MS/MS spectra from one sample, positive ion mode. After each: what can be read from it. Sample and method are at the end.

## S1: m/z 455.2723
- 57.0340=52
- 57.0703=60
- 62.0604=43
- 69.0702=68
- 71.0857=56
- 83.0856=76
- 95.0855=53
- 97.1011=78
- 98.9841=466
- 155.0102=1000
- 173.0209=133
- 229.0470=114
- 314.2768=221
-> Low-mass fragments fit 97.1011 C7H13+, 95.0855 C7H11+, 83.0856 C6H11+, 71.0857 C5H11+, 69.0702 C5H9+, 57.0703 C4H9+, 57.0340 C3H5O+. No formula scored well. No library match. It comes off at 6.1 min.

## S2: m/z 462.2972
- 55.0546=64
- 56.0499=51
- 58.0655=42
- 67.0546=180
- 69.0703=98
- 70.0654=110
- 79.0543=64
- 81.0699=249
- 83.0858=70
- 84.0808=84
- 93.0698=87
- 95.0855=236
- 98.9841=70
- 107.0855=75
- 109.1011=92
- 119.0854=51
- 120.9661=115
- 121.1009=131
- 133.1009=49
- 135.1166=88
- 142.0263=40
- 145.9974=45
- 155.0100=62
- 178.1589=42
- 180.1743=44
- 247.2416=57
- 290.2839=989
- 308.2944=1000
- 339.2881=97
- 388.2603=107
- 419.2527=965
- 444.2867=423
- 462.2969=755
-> Ion formula probably C23H45NO6P+. Class: Glycerophospholipids. It comes off at 6.2 min.
Annotated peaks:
- 55.0546 C4H7+
- 56.0499 C3H6N+
- 58.0655 C3H8N+
- 67.0546 C5H7+
- 69.0703 C5H9+
- 70.0654 C4H8N+
- 79.0543 C6H7+
- 81.0699 C6H9+
- 83.0858 C6H11+
- 84.0808 C5H10N+
- 93.0698 C7H9+
- 95.0855 C7H11+
- 98.9841 H4O4P+
- 107.0855 C8H11+
- 109.1011 C8H13+
- 119.0854 C9H11+
- 121.1009 C9H13+
- 133.1009 C10H13+
- 135.1166 C10H15+
- 142.0263 C2H9NO4P+
- 155.0100 C3H8O5P+
- 178.1589 C12H20N+
- 180.1743 C12H22N+
- 247.2416 C18H31+
- 290.2839 C20H36N+
- 308.2944 C20H38NO+
- 339.2881 C21H39O3+
- 388.2603 C20H39NO4P+ (C3H6O2 lost)
- 444.2867 C23H43NO5P+ (H2O lost)
- 462.2969 C23H45NO6P+ precursor

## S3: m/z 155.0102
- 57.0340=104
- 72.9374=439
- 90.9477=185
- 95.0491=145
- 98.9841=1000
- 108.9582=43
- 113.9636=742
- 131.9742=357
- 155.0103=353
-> Ion formula C3H8O5P+; adduct and structure open. Much of the strong signal is not assigned to this ion. It comes off at 6.2 min.

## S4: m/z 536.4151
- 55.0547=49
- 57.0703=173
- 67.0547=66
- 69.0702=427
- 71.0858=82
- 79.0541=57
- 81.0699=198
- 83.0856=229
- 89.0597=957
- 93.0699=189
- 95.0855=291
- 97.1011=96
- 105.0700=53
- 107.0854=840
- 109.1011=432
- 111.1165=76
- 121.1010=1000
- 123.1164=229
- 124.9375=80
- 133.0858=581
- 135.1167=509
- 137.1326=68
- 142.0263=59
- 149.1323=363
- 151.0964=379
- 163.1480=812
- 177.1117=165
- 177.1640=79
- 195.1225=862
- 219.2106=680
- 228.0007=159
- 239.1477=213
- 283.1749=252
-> Likely formula C28H54O8 ([M+NH4]+, ion C28H58NO8+). It comes off at 6.2 min.
Annotated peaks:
- 55.0547 C4H7+
- 57.0703 C4H9+
- 67.0547 C5H7+
- 69.0702 C5H9+
- 71.0858 C5H11+
- 79.0541 C6H7+
- 81.0699 C6H9+
- 83.0856 C6H11+
- 93.0699 C7H9+
- 95.0855 C7H11+
- 97.1011 C7H13+
- 105.0700 C8H9+
- 107.0854 C8H11+
- 109.1011 C8H13+
- 111.1165 C8H15+
- 121.1010 C9H13+
- 123.1164 C9H15+
- 135.1167 C10H15+
- 137.1326 C10H17+
- 149.1323 C11H17+
- 151.0964 C6H15O4+
- 163.1480 C12H19+
- 177.1640 C13H21+
- 195.1225 C8H19O5+
- 219.2106 C16H27+
- 283.1749 C12H27O7+

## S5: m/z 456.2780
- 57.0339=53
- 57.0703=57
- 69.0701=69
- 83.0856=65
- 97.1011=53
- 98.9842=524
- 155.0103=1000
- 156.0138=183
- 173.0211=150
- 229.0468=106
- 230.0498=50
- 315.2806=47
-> Low-mass fragments fit 97.1011 C7H13+, 83.0856 C6H11+, 69.0701 C5H9+, 57.0703 C4H9+, 57.0339 C3H5O+. No formula scored well. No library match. It comes off at 6.2 min.

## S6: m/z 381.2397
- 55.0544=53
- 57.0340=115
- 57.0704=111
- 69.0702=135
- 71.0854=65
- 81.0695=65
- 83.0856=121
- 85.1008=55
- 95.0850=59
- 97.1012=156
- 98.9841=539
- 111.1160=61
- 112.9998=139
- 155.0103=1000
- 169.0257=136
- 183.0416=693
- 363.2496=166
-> Ion formula probably C18H38O6P+. It comes off at 6.3 min.
Annotated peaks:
- 55.0544 C4H7+
- 57.0340 C3H5O+
- 57.0704 C4H9+
- 69.0702 C5H9+
- 71.0854 C5H11+
- 81.0695 C6H9+
- 83.0856 C6H11+
- 85.1008 C6H13+
- 95.0850 C7H11+
- 97.1012 C7H13+
- 98.9841 H4O4P+
- 111.1160 C8H15+
- 112.9998 CH6O4P+
- 155.0103 C3H8O5P+
- 169.0257 C4H10O5P+
- 183.0416 C5H12O5P+

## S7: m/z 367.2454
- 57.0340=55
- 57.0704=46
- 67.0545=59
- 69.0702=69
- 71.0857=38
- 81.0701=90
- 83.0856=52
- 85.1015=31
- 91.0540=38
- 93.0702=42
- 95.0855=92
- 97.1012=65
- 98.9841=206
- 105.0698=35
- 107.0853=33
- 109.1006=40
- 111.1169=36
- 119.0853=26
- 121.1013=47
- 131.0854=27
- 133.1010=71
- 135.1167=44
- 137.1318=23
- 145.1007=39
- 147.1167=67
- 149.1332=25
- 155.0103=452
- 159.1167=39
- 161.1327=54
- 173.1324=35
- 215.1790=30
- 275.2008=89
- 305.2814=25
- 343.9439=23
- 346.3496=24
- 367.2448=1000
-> Ion formula probably C19H36NaO5+. This ion alone may not settle the call. It comes off at 6.3 min.
Annotated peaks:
- 57.0340 C3H5O+
- 57.0704 C4H9+
- 67.0545 C5H7+
- 69.0702 C5H9+
- 71.0857 C5H11+
- 81.0701 C6H9+
- 83.0856 C6H11+
- 85.1015 C6H13+
- 91.0540 C7H7+
- 93.0702 C7H9+
- 95.0855 C7H11+
- 97.1012 C7H13+
- 105.0698 C8H9+
- 107.0853 C8H11+
- 109.1006 C8H13+
- 111.1169 C8H15+
- 119.0853 C9H11+
- 121.1013 C9H13+
- 131.0854 C10H11+
- 133.1010 C10H13+
- 135.1167 C10H15+
- 137.1318 C10H17+
- 145.1007 C11H13+
- 147.1167 C11H15+
- 149.1332 C11H17+
- 159.1167 C12H15+
- 161.1327 C12H17+
- 173.1324 C13H17+
- 215.1790 C16H23+
- 275.2008 C18H27O2+ (CH9NaO3 lost)
- 367.2448 C19H36NaO5+ precursor

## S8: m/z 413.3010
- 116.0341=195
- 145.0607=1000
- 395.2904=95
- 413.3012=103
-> Ion formula probably C22H41N2O5+. Class: Carboxylic acids and derivatives. This scan alone may not settle the call. It comes off at 6.3 min.
Annotated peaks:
- 116.0341 C4H6NO3+
- 145.0607 C5H9N2O3+
- 395.2904 C22H39N2O4+ (H2O lost)
- 413.3012 C22H41N2O5+ precursor

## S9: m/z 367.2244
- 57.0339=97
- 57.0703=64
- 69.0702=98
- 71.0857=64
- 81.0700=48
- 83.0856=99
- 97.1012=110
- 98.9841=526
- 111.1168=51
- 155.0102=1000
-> A weak lead: LPA O-14:1, C17H35O6P, [M+H]+. It comes off at 6.1 min.
Annotated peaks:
- 57.0339 C3H5O+
- 57.0703 C4H9+
- 69.0702 C5H9+
- 71.0857 C5H11+
- 81.0700 C6H9+
- 83.0856 C6H11+
- 97.1012 C7H13+
- 98.9841 H4O4P+
- 111.1168 C8H15+
- 155.0102 C3H8O5P+

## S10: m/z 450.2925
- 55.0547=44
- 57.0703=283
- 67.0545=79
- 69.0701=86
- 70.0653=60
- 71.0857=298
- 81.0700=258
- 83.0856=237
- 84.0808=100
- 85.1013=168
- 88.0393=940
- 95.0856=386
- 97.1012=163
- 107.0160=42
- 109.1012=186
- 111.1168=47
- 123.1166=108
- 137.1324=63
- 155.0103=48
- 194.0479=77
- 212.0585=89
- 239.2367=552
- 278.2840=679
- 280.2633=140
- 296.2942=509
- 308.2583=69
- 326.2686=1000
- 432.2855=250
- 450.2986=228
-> Low-mass fragments fit 137.1324 C10H17+, 123.1166 C9H15+, 109.1012 C8H13+, 97.1012 C7H13+, 95.0856 C7H11+, 88.0393 C3H6NO2+, 85.1013 C6H13+, 84.0808 C5H10N+, 83.0856 C6H11+, 81.0700 C6H9+, 71.0857 C5H11+, 70.0653 C4H8N+, 69.0701 C5H9+, 67.0545 C5H7+, 57.0703 C4H9+. No formula scored well. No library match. It comes off at 6.2 min.

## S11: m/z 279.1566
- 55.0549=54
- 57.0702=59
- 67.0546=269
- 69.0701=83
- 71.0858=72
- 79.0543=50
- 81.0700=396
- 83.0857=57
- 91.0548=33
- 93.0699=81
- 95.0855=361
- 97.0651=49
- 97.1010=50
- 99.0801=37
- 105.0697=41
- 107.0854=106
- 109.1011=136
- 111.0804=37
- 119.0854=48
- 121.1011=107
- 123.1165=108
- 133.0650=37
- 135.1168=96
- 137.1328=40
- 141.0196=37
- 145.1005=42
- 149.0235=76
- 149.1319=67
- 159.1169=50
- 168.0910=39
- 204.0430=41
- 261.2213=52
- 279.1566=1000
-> Ion formula probably C14H24NaO4+. It comes off at 6.2 min.
Annotated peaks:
- 55.0549 C4H7+
- 57.0702 C4H9+
- 67.0546 C5H7+
- 69.0701 C5H9+
- 71.0858 C5H11+
- 79.0543 C6H7+
- 81.0700 C6H9+
- 83.0857 C6H11+
- 91.0548 C7H7+
- 93.0699 C7H9+
- 95.0855 C7H11+
- 97.0651 C6H9O+
- 97.1010 C7H13+
- 99.0801 C6H11O+
- 105.0697 C8H9+
- 107.0854 C8H11+
- 109.1011 C8H13+
- 111.0804 C7H11O+
- 119.0854 C9H11+
- 121.1011 C9H13+
- 123.1165 C9H15+
- 133.0650 C9H9O+
- 135.1168 C10H15+
- 137.1328 C10H17+
- 145.1005 C11H13+
- 149.1319 C11H17+
- 159.1169 C12H15+
- 279.1566 C14H24NaO4+ precursor

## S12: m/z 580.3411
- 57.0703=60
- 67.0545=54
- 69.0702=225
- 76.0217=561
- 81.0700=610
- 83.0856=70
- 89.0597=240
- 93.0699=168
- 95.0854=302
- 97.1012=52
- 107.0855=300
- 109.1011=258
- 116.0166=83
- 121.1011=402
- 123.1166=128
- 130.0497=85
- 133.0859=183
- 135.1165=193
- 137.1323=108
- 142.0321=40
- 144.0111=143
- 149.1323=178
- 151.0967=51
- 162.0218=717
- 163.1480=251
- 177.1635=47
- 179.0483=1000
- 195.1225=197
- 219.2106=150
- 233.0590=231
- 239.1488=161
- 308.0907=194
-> Ion formula probably C30H50N3O6S+. Class: Carboxylic acids and derivatives. It comes off at 6.2 min.
Annotated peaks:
- 57.0703 C4H9+
- 67.0545 C5H7+
- 69.0702 C5H9+
- 76.0217 C2H6NS+
- 81.0700 C6H9+
- 83.0856 C6H11+
- 93.0699 C7H9+
- 95.0854 C7H11+
- 97.1012 C7H13+
- 107.0855 C8H11+
- 109.1011 C8H13+
- 116.0166 C4H6NOS+
- 121.1011 C9H13+
- 123.1166 C9H15+
- 130.0497 C5H8NO3+
- 135.1165 C10H15+
- 137.1323 C10H17+
- 142.0321 C6H8NOS+
- 144.0111 C5H6NO2S+
- 149.1323 C11H17+
- 151.0967 C6H15O4+
- 162.0218 C5H8NO3S+
- 163.1480 C12H19+
- 177.1635 C13H21+
- 195.1225 C8H19O5+
- 219.2106 C16H27+
- 239.1488 C10H23O6+

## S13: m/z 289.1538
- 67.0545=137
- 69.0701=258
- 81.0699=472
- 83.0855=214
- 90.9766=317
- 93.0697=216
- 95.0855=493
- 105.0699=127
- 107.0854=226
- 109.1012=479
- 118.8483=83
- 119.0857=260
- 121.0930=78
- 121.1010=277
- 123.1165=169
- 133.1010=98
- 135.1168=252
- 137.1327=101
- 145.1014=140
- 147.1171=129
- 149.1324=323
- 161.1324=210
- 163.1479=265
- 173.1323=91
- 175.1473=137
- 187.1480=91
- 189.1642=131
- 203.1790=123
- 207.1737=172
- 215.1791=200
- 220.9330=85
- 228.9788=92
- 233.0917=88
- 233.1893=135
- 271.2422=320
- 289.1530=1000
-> [M+Na]+ of C12H27O4P, probably Tributyl phosphate, CCCCOP(=O)(OCCCC)OCCCC. This scan alone may not settle the call. It comes off at 6.3 min.
Annotated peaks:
- 67.0545 C5H7+
- 69.0701 C5H9+
- 81.0699 C6H9+
- 83.0855 C6H11+
- 93.0697 C7H9+
- 95.0855 C7H11+
- 105.0699 C8H9+
- 107.0854 C8H11+
- 109.1012 C8H13+
- 119.0857 C9H11+
- 121.1010 C9H13+
- 123.1165 C9H15+
- 133.1010 C10H13+
- 135.1168 C10H15+
- 137.1327 C10H17+
- 145.1014 C11H13+
- 147.1171 C11H15+
- 149.1324 C11H17+
- 233.0917 C8H19NaO4P+ (C4H8 lost)
- 289.1530 C12H27NaO4P+ precursor
Structure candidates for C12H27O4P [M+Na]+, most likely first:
- Tributyl phosphate, CCCCOP(=O)(OCCCC)OCCCC, p=0.73
- other, p=0.27

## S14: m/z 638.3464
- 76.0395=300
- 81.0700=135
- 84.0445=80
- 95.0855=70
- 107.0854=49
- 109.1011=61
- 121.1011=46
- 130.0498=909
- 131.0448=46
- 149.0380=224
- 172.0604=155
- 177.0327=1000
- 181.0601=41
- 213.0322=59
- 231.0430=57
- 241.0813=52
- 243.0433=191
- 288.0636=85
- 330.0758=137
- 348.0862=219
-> Low-mass fragments fit 172.0604 C7H10NO4+, 130.0498 C5H8NO3+, 109.1011 C8H13+, 95.0855 C7H11+, 84.0445 C4H6NO+, 81.0700 C6H9+, 76.0395 C2H6NO2+. No formula scored well. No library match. It comes off at 6.1 min.

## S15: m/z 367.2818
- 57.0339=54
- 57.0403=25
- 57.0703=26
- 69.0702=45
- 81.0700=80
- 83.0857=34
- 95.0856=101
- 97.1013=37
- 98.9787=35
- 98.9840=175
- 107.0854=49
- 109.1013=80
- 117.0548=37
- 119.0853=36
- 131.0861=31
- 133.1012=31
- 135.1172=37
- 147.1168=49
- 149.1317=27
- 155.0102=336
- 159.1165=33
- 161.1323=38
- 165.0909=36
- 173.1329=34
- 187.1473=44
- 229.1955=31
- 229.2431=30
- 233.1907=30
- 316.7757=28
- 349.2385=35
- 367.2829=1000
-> Likely formula C20H40O4 ([M+Na]+, ion C20H40NaO4+). This ion alone may not settle the call. It comes off at 6.3 min.
Annotated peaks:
- 57.0339 C3H5O+
- 57.0703 C4H9+
- 69.0702 C5H9+
- 81.0700 C6H9+
- 83.0857 C6H11+
- 95.0856 C7H11+
- 97.1013 C7H13+
- 107.0854 C8H11+
- 109.1013 C8H13+
- 117.0548 C5H9O3+
- 119.0853 C9H11+
- 131.0861 C10H11+
- 133.1012 C10H13+
- 135.1172 C10H15+
- 147.1168 C11H15+
- 149.1317 C11H17+
- 159.1165 C12H15+
- 161.1323 C12H17+
- 173.1329 C13H17+
- 187.1473 C14H19+
- 229.1955 C17H25+
- 367.2829 C20H40NaO4+ precursor

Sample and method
Source given for the study: environmental samples
Acquired on: Q Exactive
Preparation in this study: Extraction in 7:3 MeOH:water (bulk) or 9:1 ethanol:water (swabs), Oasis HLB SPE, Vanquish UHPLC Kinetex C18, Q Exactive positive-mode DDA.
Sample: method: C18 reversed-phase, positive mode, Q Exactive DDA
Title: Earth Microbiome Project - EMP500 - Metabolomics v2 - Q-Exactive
